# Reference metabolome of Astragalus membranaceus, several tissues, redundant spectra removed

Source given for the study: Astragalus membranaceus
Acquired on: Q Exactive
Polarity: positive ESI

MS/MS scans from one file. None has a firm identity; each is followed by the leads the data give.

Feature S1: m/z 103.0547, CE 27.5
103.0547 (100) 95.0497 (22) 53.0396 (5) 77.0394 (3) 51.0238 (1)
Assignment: The ion is C8H7+.

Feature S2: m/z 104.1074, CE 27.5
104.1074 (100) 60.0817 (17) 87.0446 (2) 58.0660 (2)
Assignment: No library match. Formula: undetermined. Losses from the precursor: C2H6O to 58.0660.

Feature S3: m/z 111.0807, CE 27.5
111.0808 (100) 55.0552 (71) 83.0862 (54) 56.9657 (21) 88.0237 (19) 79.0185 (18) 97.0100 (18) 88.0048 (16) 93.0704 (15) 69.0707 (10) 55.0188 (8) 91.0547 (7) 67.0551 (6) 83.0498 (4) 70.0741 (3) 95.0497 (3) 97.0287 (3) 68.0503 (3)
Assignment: Best ion formula, uncertain: C7H11O+. The call may need more than this one scan. (p = 0.77).
Chance of each structure for C7H12O2 [M+H-H2O]+: 10% 2-heptenoic acid, CCCCC=CC(=O)O; 5% 5-propyloxolan-2-one, CCCC1CCC(=O)O1; 85% something else
Assigned peaks: 111.0808: C7H11O+ precursor; 95.0497: C6H7O+ loss of CH4; 93.0704: C7H9+ loss of H2O; 83.0862: C6H11+ loss of CO; 83.0498: C5H7O+ loss of C2H4; 69.0707: C5H9+ loss of C2H2O; 67.0551: C5H7+ loss of C2H4O; 55.0552: C4H7+ loss of C3H4O; 55.0188: C3H3O+ loss of C4H8

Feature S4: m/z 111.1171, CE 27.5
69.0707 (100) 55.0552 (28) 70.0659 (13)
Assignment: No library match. Formula: undetermined. Losses from the precursor: C3H6 to 69.0707, C4H8 to 55.0552.

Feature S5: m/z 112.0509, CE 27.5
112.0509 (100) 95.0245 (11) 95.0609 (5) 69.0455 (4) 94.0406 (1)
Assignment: Likely Cytosine, N=c1ccnc(O)[nH]1 (C4H5N3O, [M+H]+). Likely class: Diazines. (p = 0.77).
Chance of each structure for C4H5N3O [M+H]+: 77% Cytosine, N=c1ccnc(O)[nH]1; 23% something else
Assigned peaks: 112.0509: C4H6N3O+ precursor; 95.0245: C4H3N2O+ loss of NH3; 94.0406: C4H4N3+ loss of H2O; 69.0455: C3H5N2+ loss of HNCO

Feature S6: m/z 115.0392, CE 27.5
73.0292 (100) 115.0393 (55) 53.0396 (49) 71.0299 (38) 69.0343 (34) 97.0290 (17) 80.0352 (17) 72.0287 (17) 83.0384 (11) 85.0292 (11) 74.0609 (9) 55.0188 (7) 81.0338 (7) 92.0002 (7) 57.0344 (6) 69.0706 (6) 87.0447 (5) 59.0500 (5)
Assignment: Likely formula C5H6O3 ([M+H]+, ion C5H7O3+). (p = 0.74).
Assigned peaks: 115.0393: C5H7O3+ precursor; 97.0290: C5H5O2+ loss of H2O; 87.0447: C4H7O2+ loss of CO; 85.0292: C4H5O2+ loss of CH2O; 73.0292: C3H5O2+ loss of C2H2O; 69.0343: C4H5O+ loss of CH2O2; 59.0500: C3H7O+ loss of C2O2; 57.0344: C3H5O+ loss of C2H2O2; 55.0188: C3H3O+ loss of C2H4O2; 53.0396: C4H5+ loss of CH2O3

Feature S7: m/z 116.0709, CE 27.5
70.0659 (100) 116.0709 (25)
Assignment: Likely formula C5H9NO2 ([M+H]+, ion C5H10NO2+). Likely class: Carboxylic acids and derivatives. (p = 0.83).
Chance of each structure for C5H9NO2 [M+H]+: 37% Proline, O=C(O)C1CCCN1; 6% Allylglycine, C=CCC(N)C(=O)O; 57% something else
Assigned peaks: 116.0709: C5H10NO2+ precursor; 70.0659: C4H8N+ loss of CH2O2

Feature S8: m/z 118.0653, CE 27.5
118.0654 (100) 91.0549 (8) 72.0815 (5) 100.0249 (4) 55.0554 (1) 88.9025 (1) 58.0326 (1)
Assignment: The ion is C8H8N+.

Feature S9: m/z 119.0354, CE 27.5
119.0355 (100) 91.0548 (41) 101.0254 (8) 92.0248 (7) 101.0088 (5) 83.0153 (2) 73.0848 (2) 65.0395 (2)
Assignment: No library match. Formula: undetermined. Losses from the precursor: H2O to 101.0254, HCN to 92.0248. Small ions: 92.0248 C4H2N3+.

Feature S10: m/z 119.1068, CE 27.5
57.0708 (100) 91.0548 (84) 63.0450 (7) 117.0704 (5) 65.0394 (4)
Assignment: Best ion formula, uncertain: C6H15O2+. The call may need more than this one scan. (p = 0.80).
Chance of each structure for C6H14O2 [M+H]+: 21% 2-Butoxyethanol, CCCCOCCO; 5% 2-[(2-methylpropan-2-yl)oxy]ethanol, CC(C)(C)OCCO; 4% 2-(2-methylpropoxy)ethanol, CC(C)COCCO; 70% something else
Assigned peaks: 63.0450: C2H7O2+ loss of C4H8; 57.0708: C4H9+ loss of C2H6O2

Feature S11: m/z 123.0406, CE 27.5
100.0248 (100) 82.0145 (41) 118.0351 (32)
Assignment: Likely magnesium adduct ion: MgC4H7N2O+. (p = 0.89)

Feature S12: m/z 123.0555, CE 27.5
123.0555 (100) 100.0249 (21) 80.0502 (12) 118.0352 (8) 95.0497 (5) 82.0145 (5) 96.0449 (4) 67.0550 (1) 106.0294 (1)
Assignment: Best ion formula, uncertain: C6H7N2O+.

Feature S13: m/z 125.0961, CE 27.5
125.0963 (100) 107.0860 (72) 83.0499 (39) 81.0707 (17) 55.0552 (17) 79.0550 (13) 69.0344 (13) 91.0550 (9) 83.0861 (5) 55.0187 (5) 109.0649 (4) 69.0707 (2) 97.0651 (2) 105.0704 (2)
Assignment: Likely formula C8H12O ([M+H]+, ion C8H13O+). Likely class: Organooxygen compounds. (p = 0.77).
Chance of each structure for C8H12O [M+H]+: 11% 2,4-dimethylcyclohex-2-en-1-one, CC1=CC(C)CCC1=O; 7% 3,4-dimethylcyclohex-2-en-1-one, CC1=CC(=O)CCC1C; 3% 1-(5-methylcyclopenten-1-yl)ethanone, CC(=O)C1=CCCC1C; 3% 2,3-Dimethyl-2-cyclohexen-1-one, CC1=C(C)C(=O)CCC1; 76% something else
Assigned peaks: 125.0963: C8H13O+ precursor; 109.0649: C7H9O+ loss of CH4; 107.0860: C8H11+ loss of H2O; 91.0550: C7H7+ loss of CH6O; 83.0861: C6H11+ loss of C2H2O; 83.0499: C5H7O+ loss of C3H6; 81.0707: C6H9+ loss of C2H4O; 79.0550: C6H7+ loss of C2H6O; 69.0344: C4H5O+ loss of C4H8; 55.0552: C4H7+ loss of C4H6O; 55.0187: C3H3O+ loss of C5H10

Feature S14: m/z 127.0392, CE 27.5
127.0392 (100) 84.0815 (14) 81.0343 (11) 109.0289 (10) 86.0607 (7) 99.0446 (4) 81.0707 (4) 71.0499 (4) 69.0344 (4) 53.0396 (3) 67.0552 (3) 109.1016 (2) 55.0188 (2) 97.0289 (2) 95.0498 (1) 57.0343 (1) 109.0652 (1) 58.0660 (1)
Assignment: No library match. Formula: undetermined. Losses from the precursor: H2O to 109.0289, CO to 99.0446, CH2O2 to 81.0343, C2H2O3 to 53.0396. Small ions: 109.0289 C6H5O2+, 99.0446 C5H7O2+, 97.0289 C5H5O2+, 95.0498 C6H7O+.

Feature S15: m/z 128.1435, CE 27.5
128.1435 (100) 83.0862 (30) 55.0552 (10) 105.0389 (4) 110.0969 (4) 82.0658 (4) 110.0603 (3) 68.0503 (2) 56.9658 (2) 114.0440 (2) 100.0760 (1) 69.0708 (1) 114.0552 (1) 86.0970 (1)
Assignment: Best ion formula, uncertain: C8H18N+. The call may need more than this one scan. (p = 0.84).
Assigned peaks: 128.1435: C8H18N+ precursor; 83.0862: C6H11+ loss of C2H7N; 55.0552: C4H7+ loss of C4H11N

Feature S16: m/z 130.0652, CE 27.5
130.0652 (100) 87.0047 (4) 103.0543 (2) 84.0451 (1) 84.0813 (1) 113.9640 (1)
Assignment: Best ion formula, uncertain: C9H8N+.

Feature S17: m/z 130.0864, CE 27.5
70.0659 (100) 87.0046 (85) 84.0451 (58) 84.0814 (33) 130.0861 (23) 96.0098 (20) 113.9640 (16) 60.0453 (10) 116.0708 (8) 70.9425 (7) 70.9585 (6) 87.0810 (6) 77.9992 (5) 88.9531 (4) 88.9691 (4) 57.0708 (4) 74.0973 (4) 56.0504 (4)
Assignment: Best ion formula, uncertain: C6H12NO2+. The call may need more than this one scan. (p = 0.84).
Chance of each structure for C6H11NO2 [M+H]+: 5% 3-iminohexanoic acid, CCCC(=N)CC(=O)O; 3% 5-iminohexanoic acid, CC(=N)CCCC(=O)O; 3% O=C(O)CC1CCCN1; 89% something else
Assigned peaks: 130.0861: C6H12NO2+ precursor; 116.0708: C5H10NO2+ loss of CH2; 87.0810: C5H11O+ loss of HNCO; 84.0814: C5H10N+ loss of CH2O2; 84.0451: C4H6NO+ loss of C2H6O; 70.0659: C4H8N+ loss of C2H4O2; 60.0453: C2H6NO+ loss of C4H6O

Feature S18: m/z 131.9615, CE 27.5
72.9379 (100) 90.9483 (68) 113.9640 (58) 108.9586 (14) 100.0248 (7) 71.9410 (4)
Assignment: Likely inorganic or metal-containing ion. (p = 0.65)

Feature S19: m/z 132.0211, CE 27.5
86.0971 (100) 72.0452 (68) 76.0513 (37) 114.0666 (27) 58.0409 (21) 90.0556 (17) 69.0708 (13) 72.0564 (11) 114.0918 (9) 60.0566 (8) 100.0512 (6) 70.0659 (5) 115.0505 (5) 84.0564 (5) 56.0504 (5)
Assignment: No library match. Formula: undetermined.

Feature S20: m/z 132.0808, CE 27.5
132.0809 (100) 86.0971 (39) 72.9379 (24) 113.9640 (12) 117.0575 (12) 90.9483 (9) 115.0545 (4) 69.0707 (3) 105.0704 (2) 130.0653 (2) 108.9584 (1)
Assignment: Best ion formula, uncertain: C9H10N+.

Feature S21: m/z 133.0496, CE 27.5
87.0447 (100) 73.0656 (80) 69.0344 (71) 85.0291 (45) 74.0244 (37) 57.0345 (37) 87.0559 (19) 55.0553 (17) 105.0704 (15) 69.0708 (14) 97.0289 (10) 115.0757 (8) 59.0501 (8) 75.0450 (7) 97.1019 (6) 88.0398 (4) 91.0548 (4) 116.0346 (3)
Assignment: Likely formula C5H8O4 ([M+H]+, ion C5H9O4+). (p = 0.89).
Chance of each structure for C5H8O4 [M+H]+: 21% Glutaric acid, O=C(O)CCCC(=O)O; 9% 4-hydroxy-3-methyl-2-oxobutanoic acid, CC(CO)C(=O)C(=O)O; 70% something else
Assigned peaks: 97.0289: C5H5O2+ loss of 2 H2O; 87.0447: C4H7O2+ loss of CH2O2; 85.0291: C4H5O2+ loss of CH4O2; 75.0450: C3H7O2+ loss of C2H2O2; 69.0344: C4H5O+ loss of CH2O2 + H2O; 59.0501: C3H7O+ loss of C2H2O3; 57.0345: C3H5O+ loss of C2H4O3; 55.0553: C4H7+ loss of CH2O4

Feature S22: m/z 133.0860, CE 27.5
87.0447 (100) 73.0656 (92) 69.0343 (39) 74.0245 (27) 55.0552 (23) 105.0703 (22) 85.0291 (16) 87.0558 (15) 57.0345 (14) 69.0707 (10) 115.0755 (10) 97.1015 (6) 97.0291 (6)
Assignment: Likely formula C6H12O3 ([M+H]+, ion C6H13O3+). (p = 0.88).
Chance of each structure for C6H12O3 [M+H]+: 21% 2-Ethoxyethyl acetate, CCOCCOC(C)=O; 9% 5-ethoxyoxolan-2-ol, CCOC1CCC(O)O1; 6% 3-ethoxycyclobutane-1,2-diol, CCOC1CC(O)C1O; 64% something else
Assigned peaks: 115.0755: C6H11O2+ loss of H2O; 87.0447: C4H7O2+ loss of C2H6O; 85.0291: C4H5O2+ loss of C2H8O; 73.0656: C4H9O+ loss of C2H4O2; 69.0707: C5H9+ loss of CH2O2 + H2O; 69.0343: C4H5O+ loss of C2H8O2; 57.0345: C3H5O+ loss of C3H8O2; 55.0552: C4H7+ loss of C2H6O3

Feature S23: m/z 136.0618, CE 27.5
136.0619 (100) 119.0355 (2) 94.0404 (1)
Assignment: The ion is C5H6N5+. (p = 1.00).
Assigned peaks: 136.0619: C5H6N5+ precursor; 119.0355: C5H3N4+ loss of NH3; 94.0404: C4H4N3+ loss of CH2N2

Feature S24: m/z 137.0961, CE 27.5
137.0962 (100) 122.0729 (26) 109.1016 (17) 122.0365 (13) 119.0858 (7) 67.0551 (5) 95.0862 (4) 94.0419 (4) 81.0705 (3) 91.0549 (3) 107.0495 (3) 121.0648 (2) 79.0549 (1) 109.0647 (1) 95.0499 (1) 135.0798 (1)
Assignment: Likely formula C9H12O ([M+H]+, ion C9H13O+). (p = 0.89).
Chance of each structure for C9H12O [M+H]+: 22% 2,4,4-trimethylcyclohexa-2,5-dien-1-one, CC1=CC(C)(C)C=CC1=O; 15% 2,3,6-Trimethylphenol, Cc1ccc(C)c(O)c1C; 9% 2,3,5-trimethylphenol, Cc1cc(C)c(C)c(O)c1; 6% 2,3,4-trimethylcyclohexa-2,5-dien-1-one, CC1=C(C)C(C)C=CC1=O; 6% 3,4,5-trimethylphenol, Cc1cc(O)cc(C)c1C; 42% something else
Assigned peaks: 137.0962: C9H13O+ precursor; 122.0729: C8H10O+•; 121.0648: C8H9O+ loss of CH4; 119.0858: C9H11+ loss of H2O; 109.1016: C8H13+ loss of CO; 109.0647: C7H9O+ loss of C2H4; 107.0495: C7H7O+ loss of C2H6; 95.0862: C7H11+ loss of C2H2O; 95.0499: C6H7O+ loss of C3H6; 94.0419: C6H6O+•; 91.0549: C7H7+ loss of C2H6O; 81.0705: C6H9+ loss of C3H4O; 79.0549: C6H7+ loss of C3H6O; 67.0551: C5H7+ loss of C4H6O

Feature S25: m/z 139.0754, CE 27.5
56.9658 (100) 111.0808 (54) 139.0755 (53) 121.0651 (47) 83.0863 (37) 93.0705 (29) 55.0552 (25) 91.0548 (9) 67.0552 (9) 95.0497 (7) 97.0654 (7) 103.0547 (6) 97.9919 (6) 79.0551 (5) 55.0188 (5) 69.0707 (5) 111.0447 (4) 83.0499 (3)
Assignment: The ion is C8H11O2+. (p = 1.00).
Assigned peaks: 139.0755: C8H11O2+ precursor; 121.0651: C8H9O+ loss of H2O; 111.0808: C7H11O+ loss of CO; 111.0447: C6H7O2+ loss of C2H4; 103.0547: C8H7+ loss of 2 H2O; 97.0654: C6H9O+ loss of C2H2O; 95.0497: C6H7O+ loss of C2H4O; 93.0705: C7H9+ loss of CH2O2; 91.0548: C7H7+ loss of CH4O2; 83.0863: C6H11+ loss of C2O2; 79.0551: C6H7+ loss of C2H4O2; 69.0707: C5H9+ loss of C3H2O2; 67.0552: C5H7+ loss of C3H4O2; 55.0552: C4H7+ loss of C4H4O2; 55.0188: C3H3O+ loss of C5H8O
